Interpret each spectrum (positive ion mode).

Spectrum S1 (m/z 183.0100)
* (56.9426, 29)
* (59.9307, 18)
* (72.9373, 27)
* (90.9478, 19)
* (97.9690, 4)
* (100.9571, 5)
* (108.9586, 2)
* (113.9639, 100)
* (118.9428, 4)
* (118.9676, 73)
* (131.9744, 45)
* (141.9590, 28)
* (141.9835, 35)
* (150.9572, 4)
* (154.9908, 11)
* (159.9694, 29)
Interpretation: Likely inorganic or metal-containing ion. Confidence 0.80. tR 1112 s.

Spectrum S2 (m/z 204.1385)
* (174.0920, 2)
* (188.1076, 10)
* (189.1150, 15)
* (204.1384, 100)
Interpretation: Ion C13H18NO+, likely [M+H]+ of C13H17NO; structure open. Confidence 0.86. tR 1102 s.
Peak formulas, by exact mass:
204.1384: C13H18NO+ precursor
189.1150: C12H15NO+•
188.1076: C12H14NO+ loss of CH4
174.0920: C11H12NO+ loss of C2H6

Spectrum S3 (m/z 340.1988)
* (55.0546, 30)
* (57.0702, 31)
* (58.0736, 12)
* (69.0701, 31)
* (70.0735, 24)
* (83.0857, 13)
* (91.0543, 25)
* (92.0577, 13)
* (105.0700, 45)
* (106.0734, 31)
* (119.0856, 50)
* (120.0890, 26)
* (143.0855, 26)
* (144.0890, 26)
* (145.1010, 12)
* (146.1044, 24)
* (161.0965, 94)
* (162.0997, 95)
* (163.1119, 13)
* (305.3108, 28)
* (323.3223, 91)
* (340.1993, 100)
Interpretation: Low-mass fragments fit 163.1119 C11H15O+, 145.1010 C11H13+, 143.0855 C11H11+, 119.0856 C9H11+, 105.0700 C8H9+, 91.0543 C7H7+, 83.0857 C6H11+, 69.0701 C5H9+, 57.0702 C4H9+, 55.0546 C4H7+. Commonly read as 91.0543 (benzyl or tropylium), though other structures fit. tR 1094 s.

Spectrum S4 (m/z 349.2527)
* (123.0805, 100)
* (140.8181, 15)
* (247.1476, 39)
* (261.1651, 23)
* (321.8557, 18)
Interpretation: Ion formula probably C25H33O+. Confidence 0.55. tR 1129 s.
Peak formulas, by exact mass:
261.1651: C20H21+ loss of C5H12O
247.1476: C19H19+ loss of C6H14O
123.0805: C8H11O+

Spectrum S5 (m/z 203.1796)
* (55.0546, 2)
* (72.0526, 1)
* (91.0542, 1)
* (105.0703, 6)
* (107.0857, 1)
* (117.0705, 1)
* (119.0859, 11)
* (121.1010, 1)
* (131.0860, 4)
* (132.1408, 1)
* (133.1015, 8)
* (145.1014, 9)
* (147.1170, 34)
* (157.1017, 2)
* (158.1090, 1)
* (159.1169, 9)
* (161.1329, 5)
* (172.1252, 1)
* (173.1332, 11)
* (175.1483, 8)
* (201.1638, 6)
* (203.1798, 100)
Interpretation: [M+H-H2O]+ of C15H24O; best candidate, uncertain: 2,6-di-tert-butyl-4-methylphenol, Cc1cc(C(C)(C)C)c(O)c(C(C)(C)C)c1. Confidence 0.57. tR 1094 s.
Peak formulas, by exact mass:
203.1798: C15H23+ precursor
175.1483: C13H19+ loss of C2H4
173.1332: C13H17+ loss of C2H6
161.1329: C12H17+ loss of C3H6
159.1169: C12H15+ loss of C3H8
147.1170: C11H15+ loss of C4H8
145.1014: C11H13+ loss of C4H10
133.1015: C10H13+ loss of C5H10
131.0860: C10H11+ loss of C5H12
119.0859: C9H11+ loss of C6H12
105.0703: C8H9+ loss of C7H14
55.0546: C4H7+ loss of C11H16
Candidates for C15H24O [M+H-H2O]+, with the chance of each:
2,6-di-tert-butyl-4-methylphenol, Cc1cc(C(C)(C)C)c(O)c(C(C)(C)C)c1 (0.57)
none of these (0.43)

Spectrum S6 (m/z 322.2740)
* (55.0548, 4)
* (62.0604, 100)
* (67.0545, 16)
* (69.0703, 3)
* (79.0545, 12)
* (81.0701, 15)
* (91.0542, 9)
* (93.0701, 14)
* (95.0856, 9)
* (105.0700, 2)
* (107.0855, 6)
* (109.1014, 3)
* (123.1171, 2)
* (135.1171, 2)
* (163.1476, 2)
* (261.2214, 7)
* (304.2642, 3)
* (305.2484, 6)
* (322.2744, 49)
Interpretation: A weak lead: NAE 18:3, C20H35NO2, [M+H]+. Confidence 0.97. tR 1108 s.
Peak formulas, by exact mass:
322.2744: C20H36NO2+ precursor
305.2484: C20H33O2+ loss of NH3
261.2214: C18H29O+ loss of C2H7NO
107.0855: C8H11+
95.0856: C7H11+
93.0701: C7H9+
91.0542: C7H7+
81.0701: C6H9+
79.0545: C6H7+
67.0545: C5H7+
62.0604: C2H8NO+
55.0548: C4H7+

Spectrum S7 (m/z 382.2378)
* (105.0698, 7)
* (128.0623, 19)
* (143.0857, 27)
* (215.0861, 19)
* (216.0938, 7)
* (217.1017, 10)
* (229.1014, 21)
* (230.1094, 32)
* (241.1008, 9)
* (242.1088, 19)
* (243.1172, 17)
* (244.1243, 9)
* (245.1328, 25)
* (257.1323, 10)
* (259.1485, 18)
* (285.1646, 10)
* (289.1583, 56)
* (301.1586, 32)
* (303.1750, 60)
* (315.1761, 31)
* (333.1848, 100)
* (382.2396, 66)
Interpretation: Ion formula probably C24H32NO3+. Confidence 0.65. tR 1100 s.
Peak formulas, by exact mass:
382.2396: C24H32NO3+ precursor
333.1848: C23H25O2+ loss of CH7NO
303.1750: C22H23O+ loss of C2H9NO2
301.1586: C22H21O+ loss of C2H11NO2
289.1583: C21H21O+ loss of C3H11NO2
285.1646: C22H21+ loss of C2H11NO3
143.0857: C11H11+
128.0623: C10H8+•
105.0698: C8H9+

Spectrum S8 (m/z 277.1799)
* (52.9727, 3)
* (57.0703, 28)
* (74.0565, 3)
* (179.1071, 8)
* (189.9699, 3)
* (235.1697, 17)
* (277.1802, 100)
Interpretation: Tentatively (2,6-ditert-butyl-4-formylphenyl) acetate, CC(=O)Oc1c(C(C)(C)C)cc(C=O)cc1C(C)(C)C or a related isomer (C17H24O3, [M+H]+). Confidence 0.50. tR 1106 s.
Peak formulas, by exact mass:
277.1802: C17H25O3+ precursor
235.1697: C15H23O2+ loss of C2H2O
179.1071: C11H15O2+ loss of C6H10O
57.0703: C4H9+
Candidates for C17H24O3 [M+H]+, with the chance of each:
(2,6-ditert-butyl-4-formylphenyl) acetate, CC(=O)Oc1c(C(C)(C)C)cc(C=O)cc1C(C)(C)C (0.21)
(2,4-ditert-butyl-6-formylphenyl) acetate, CC(=O)Oc1c(C=O)cc(C(C)(C)C)cc1C(C)(C)C (0.05)
(3,6-ditert-butyl-2-formylphenyl) acetate, CC(=O)Oc1c(C(C)(C)C)ccc(C(C)(C)C)c1C=O (0.03)
CC(=O)OC=C1C=C(C(C)(C)C)C(=O)C(C(C)(C)C)=C1 (0.03)
none of these (0.68)

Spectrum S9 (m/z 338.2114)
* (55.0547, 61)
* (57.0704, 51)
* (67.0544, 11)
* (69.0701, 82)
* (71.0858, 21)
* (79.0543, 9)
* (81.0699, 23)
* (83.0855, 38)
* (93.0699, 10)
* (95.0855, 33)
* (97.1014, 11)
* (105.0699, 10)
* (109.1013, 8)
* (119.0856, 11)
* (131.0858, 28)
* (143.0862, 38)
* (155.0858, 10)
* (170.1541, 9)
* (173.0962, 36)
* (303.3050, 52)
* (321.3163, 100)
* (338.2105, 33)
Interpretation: Low-mass fragments fit 170.1541 C10H20NO+, 155.0858 C12H11+, 143.0862 C11H11+, 131.0858 C10H11+, 119.0856 C9H11+, 109.1013 C8H13+, 105.0699 C8H9+, 97.1014 C7H13+, 95.0855 C7H11+, 93.0699 C7H9+, 83.0855 C6H11+, 81.0699 C6H9+, 79.0543 C6H7+, 71.0858 C5H11+, 69.0701 C5H9+, 67.0544 C5H7+, 57.0704 C4H9+, 55.0547 C4H7+. tR 1109 s.

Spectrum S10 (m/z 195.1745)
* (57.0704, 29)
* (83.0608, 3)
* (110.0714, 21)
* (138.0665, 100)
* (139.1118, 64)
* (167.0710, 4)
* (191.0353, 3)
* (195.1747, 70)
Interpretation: Ion C13H23O+, likely [M+H]+ of C13H22O; structure open. tR 1103 s.

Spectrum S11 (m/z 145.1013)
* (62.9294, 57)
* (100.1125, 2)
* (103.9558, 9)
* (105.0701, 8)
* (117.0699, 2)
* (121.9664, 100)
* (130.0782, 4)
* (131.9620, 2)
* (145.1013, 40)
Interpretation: Ion formula C11H13+; adduct and structure open. Possibly formed in the source. Some main peaks are unassigned, so the spectrum may be mixed. tR 1118 s.

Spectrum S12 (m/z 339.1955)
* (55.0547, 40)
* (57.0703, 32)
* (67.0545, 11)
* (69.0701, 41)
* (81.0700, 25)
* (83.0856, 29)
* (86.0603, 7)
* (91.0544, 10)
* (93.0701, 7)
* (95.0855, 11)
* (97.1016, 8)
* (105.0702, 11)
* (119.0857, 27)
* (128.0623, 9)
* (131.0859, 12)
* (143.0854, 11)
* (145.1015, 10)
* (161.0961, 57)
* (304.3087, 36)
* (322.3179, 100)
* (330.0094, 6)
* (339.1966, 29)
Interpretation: Ion formula C22H27O3+; adduct and structure open. Another ion of the same compound would help confirm this. Confidence 0.91. tR 1092 s.
Peak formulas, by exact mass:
339.1966: C22H27O3+ precursor
161.0961: C11H13O+ loss of C11H14O2
145.1015: C11H13+ loss of C11H14O3
143.0854: C11H11+ loss of C11H16O3
131.0859: C10H11+
119.0857: C9H11+
105.0702: C8H9+
97.1016: C7H13+
95.0855: C7H11+
93.0701: C7H9+
91.0544: C7H7+
83.0856: C6H11+
81.0700: C6H9+
69.0701: C5H9+
67.0545: C5H7+
57.0703: C4H9+
55.0547: C4H7+

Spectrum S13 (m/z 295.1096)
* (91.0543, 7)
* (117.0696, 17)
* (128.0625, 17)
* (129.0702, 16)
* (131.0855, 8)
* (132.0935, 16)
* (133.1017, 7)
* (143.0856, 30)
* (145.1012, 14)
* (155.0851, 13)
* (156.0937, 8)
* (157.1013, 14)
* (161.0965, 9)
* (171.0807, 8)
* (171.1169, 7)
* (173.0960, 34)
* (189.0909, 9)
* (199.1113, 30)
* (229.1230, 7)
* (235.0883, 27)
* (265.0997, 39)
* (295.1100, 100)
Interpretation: Ion formula probably C16H20ClO3+. Confidence 0.71. tR 1087 s.
Peak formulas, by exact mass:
295.1100: C16H20ClO3+ precursor
265.0997: C15H18ClO2+ loss of CH2O
235.0883: C14H16ClO+ loss of C2H4O2
229.1230: C15H17O2+ loss of CH3ClO
199.1113: C14H15O+ loss of C2H5ClO2
189.0909: C12H13O2+ loss of C4H7ClO
173.0960: C12H13O+ loss of C4H7ClO2
171.1169: C13H15+ loss of C3H5ClO3
171.0807: C12H11O+ loss of C4H9ClO2
161.0965: C11H13O+ loss of C5H7ClO2
157.1013: C12H13+ loss of C4H7ClO3
156.0937: C12H12+•
155.0851: C12H11+ loss of C4H9ClO3
145.1012: C11H13+ loss of C5H7ClO3
143.0856: C11H11+ loss of C5H9ClO3
133.1017: C10H13+ loss of C6H7ClO3
132.0935: C10H12+•
131.0855: C10H11+ loss of C6H9ClO3
129.0702: C10H9+ loss of C6H11ClO3
128.0625: C10H8+•
117.0696: C9H9+ loss of C7H11ClO3
91.0543: C7H7+

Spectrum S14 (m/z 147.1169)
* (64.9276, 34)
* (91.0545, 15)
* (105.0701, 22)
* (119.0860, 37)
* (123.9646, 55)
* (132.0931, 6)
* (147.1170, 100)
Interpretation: Ion formula C11H15+; adduct and structure open. tR 1098 s.

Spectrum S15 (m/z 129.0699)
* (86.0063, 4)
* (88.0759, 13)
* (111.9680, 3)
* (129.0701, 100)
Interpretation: Ion formula probably C10H9+. This scan alone may not settle the call. tR 1120 s.

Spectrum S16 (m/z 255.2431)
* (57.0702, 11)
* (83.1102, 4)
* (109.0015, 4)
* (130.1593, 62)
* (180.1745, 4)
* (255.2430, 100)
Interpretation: Ion C15H31N2O+, likely [M+H]+ of C15H30N2O; structure open. Confidence 0.85. tR 1099 s.
Peak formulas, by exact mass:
255.2430: C15H31N2O+ precursor
180.1745: C12H22N+ loss of C3H9NO
130.1593: C8H20N+ loss of C7H11NO
57.0702: C4H9+ loss of C11H22N2O
Candidates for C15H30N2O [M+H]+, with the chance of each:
1-cyclohexyl-3-octylurea, CCCCCCCCNC(=O)NC1CCCCC1 (0.22)
1,1-dibutyl-3-(cyclopentylmethyl)urea, CCCCN(CCCC)C(=O)NCC1CCCC1 (0.06)
1-cyclohexyl-3-(2-ethylhexyl)urea, CCCCC(CC)CNC(=O)NC1CCCCC1 (0.06)
3-cyclohexyl-1,1-bis(2-methylpropyl)urea, CC(C)CN(CC(C)C)C(=O)NC1CCCCC1 (0.05)
none of these (0.61)

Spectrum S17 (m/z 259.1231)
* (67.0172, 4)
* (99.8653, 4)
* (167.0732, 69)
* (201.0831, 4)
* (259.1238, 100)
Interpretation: Ion C18H15N2+, likely [M+H]+ of C18H14N2; structure open. Confidence 0.78. tR 1096 s.
Peak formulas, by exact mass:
259.1238: C18H15N2+ precursor
167.0732: C12H9N+•
Candidates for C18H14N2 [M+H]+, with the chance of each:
4-carbazol-9-ylaniline, Nc1ccc(-n2c3ccccc3c3ccccc32)cc1 (0.08)
2-(9H-carbazol-4-yl)aniline, Nc1ccccc1-c1cccc2[nH]c3ccccc3c12 (0.04)
none of these (0.88)

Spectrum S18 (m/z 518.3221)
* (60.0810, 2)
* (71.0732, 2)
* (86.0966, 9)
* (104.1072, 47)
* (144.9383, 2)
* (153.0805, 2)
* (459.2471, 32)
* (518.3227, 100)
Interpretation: Probably LPC 16:0, C24H50NO7P, as [M+Na]+. Confidence 0.72. tR 1100 s.
Peak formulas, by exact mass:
518.3227: C24H50NNaO7P+ precursor
104.1072: C5H14NO+
86.0966: C5H12N+
60.0810: C3H10N+

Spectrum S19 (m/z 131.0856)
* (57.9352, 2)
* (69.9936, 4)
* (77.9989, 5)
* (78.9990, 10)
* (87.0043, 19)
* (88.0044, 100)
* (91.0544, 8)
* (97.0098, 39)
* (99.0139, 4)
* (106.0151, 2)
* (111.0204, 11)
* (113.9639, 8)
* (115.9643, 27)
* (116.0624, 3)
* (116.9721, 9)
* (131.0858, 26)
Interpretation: Ion formula probably C10H11+. Some main peaks are unassigned, so the spectrum may be mixed. tR 1120 s.

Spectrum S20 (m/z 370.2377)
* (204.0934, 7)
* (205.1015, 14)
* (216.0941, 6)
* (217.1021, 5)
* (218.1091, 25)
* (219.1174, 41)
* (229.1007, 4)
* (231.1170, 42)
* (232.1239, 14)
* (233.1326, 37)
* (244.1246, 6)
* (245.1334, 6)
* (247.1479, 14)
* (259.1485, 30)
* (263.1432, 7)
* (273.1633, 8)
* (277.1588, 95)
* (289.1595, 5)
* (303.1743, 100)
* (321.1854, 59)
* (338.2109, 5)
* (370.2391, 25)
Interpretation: Ion C23H32NO3+, likely [M+NH4]+ of C23H28O3; structure open. Confidence 0.84. tR 1094 s.
Peak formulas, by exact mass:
370.2391: C23H32NO3+ precursor
321.1854: C22H25O2+ loss of CH7NO
303.1743: C22H23O+ loss of CH9NO2
289.1595: C21H21O+ loss of C2H11NO2
277.1588: C20H21O+ loss of C3H11NO2
273.1633: C21H21+ loss of C2H11NO3
259.1485: C20H19+ loss of C3H13NO3

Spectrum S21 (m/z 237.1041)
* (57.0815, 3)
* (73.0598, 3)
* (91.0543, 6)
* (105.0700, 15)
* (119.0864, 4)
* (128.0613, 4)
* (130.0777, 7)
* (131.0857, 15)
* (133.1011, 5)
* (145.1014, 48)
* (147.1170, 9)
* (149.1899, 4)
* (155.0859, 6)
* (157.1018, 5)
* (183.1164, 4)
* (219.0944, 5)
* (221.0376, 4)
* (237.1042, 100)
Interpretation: Precursor loses H2O to 219.0944. Candidate ion formulas, none certain: C14H18ClO+ (score 0.64, explains 70%); C13H18O2P+ (score 0.33, explains 65%). If C14H18ClO+: fragment formulas: 219.0944 C14H16Cl+, 183.1164 C14H15+, 157.1018 C12H13+, 155.0859 C12H11+, 147.1170 C11H15+, 145.1014 C11H13+, 133.1011 C10H13+, 131.0857 C10H11+, 119.0864 C9H11+, 105.0700 C8H9+, 91.0543 C7H7+. tR 1089 s.

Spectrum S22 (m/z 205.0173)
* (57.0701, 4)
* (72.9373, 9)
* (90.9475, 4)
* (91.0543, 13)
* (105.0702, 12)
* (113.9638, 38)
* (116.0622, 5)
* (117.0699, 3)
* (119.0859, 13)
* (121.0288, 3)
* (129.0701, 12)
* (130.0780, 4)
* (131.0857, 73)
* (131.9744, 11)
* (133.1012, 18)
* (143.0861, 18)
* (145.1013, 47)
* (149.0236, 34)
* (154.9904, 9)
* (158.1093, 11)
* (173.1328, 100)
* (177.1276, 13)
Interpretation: Likely inorganic or metal-containing ion. This scan alone may not settle the call. Confidence 0.78. tR 1122 s.

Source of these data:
Species: Camellia sinensis
Acquired on: Thermo Q-Exactive Focus
Run details: treatment: Keemum an tea; factory: Anhui Huangshan Juhuite Tea Co. Ltd; time: 1 years storage; material: dark tea leaves
Study: 20211130 LC-MS dataFiles ChineseDarkTeas Fungi
